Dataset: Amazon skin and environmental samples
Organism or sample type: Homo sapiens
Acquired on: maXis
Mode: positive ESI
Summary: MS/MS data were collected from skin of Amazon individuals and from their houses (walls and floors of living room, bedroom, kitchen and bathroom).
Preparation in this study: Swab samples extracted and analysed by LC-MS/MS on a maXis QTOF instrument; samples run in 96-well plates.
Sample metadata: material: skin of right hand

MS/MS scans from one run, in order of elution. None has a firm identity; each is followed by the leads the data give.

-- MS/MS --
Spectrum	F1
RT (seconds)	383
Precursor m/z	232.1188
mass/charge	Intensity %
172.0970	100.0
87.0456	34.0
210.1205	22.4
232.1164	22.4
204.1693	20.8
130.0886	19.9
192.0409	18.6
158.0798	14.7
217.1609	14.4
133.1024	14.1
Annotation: Ion formula probably C10H18NO5+.

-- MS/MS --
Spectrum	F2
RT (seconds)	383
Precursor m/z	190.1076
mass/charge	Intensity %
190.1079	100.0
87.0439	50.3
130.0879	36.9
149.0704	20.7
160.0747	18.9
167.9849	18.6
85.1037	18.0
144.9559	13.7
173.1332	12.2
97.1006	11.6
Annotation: Ion formula probably C8H16NO4+.

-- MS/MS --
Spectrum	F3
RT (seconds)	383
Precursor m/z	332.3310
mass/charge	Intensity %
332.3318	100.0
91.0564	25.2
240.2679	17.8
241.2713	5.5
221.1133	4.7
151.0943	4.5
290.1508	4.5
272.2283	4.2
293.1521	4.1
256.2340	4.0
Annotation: Ion formula probably C23H42N+.
